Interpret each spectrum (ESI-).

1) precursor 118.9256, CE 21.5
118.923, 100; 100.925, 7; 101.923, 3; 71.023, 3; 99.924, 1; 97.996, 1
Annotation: Reads as inorganic or metal-containing ion. Confidence 0.80. The spectrum may be mixed. RT 1221 s.

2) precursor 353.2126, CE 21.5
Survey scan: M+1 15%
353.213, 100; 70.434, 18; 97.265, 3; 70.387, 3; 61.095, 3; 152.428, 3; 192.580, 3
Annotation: Ion formula C23H29O3-; adduct and structure open. This scan alone may not settle the call. RT 1222 s.

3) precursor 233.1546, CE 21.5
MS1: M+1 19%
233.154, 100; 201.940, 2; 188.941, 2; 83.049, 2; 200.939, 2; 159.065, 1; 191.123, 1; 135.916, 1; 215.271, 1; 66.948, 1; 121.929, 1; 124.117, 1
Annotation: Reads as inorganic or metal-containing ion. This scan alone may not settle the call. Confidence 0.78. RT 1223 s.

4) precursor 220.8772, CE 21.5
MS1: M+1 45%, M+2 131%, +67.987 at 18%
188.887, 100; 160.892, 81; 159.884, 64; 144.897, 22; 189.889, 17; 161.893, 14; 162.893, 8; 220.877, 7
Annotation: Reads as inorganic or metal-containing ion. Confidence 0.80. RT 1223 s.

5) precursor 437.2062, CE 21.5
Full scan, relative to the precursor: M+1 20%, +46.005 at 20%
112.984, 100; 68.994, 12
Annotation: Ion formula probably C23H30N2NaO5-. Another ion of the same compound would help confirm this. RT 1223 s.

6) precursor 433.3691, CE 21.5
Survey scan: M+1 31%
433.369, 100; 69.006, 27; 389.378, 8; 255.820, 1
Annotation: Ion formula probably C28H49O3-. RT 1223 s.

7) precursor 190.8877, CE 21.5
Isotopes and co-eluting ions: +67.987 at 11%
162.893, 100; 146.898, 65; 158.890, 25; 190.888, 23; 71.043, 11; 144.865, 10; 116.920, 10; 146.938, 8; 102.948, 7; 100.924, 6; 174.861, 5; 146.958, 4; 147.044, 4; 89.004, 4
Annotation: Reads as inorganic or metal-containing ion. Confidence 0.80. RT 1223 s.

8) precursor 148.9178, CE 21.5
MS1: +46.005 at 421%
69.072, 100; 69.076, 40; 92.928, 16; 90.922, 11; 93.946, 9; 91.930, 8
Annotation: Reads as inorganic or metal-containing ion. This scan alone may not settle the call. Confidence 0.78. RT 1224 s.

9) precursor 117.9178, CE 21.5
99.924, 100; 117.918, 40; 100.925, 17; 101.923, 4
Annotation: Reads as inorganic or metal-containing ion. This scan alone may not settle the call. Confidence 0.78. The spectrum may be mixed. RT 1225 s.

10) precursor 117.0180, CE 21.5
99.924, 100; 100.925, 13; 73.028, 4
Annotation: Reads as inorganic or metal-containing ion. This scan alone may not settle the call. Confidence 0.78. The spectrum may be mixed. RT 1225 s.

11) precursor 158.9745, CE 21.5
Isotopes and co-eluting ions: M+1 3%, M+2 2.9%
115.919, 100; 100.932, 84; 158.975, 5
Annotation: Reads as inorganic or metal-containing ion. Confidence 0.80. RT 1226 s.

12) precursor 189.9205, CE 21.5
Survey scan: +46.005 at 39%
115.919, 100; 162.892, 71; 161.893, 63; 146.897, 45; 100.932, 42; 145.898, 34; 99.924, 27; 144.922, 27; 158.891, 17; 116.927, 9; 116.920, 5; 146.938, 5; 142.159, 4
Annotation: Reads as inorganic or metal-containing ion. Confidence 0.80. RT 1226 s.

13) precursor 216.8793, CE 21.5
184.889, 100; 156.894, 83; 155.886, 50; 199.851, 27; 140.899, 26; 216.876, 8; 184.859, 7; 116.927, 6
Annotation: Reads as inorganic or metal-containing ion. Confidence 0.80. RT 1226 s.

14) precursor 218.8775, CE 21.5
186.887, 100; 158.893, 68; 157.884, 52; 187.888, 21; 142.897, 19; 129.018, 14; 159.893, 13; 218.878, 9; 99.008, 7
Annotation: Reads as inorganic or metal-containing ion. Confidence 0.80. RT 1227 s.

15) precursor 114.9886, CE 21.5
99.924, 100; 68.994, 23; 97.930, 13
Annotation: Reads as inorganic or metal-containing ion. This scan alone may not settle the call. Confidence 0.78. The spectrum may be mixed. RT 1227 s.

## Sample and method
Sample origin: Solanum lycopersicum
Instrument: Thermo Q Exactive Plus Orbitrap
Study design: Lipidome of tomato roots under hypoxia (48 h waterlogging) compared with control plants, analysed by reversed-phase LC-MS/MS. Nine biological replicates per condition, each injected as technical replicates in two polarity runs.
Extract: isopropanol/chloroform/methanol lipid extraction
Treatment: hypoxia (48 h waterlogging)
Method: C30 reversed phase, negative mode
Material: roots
Strain: Moneymaker
Study: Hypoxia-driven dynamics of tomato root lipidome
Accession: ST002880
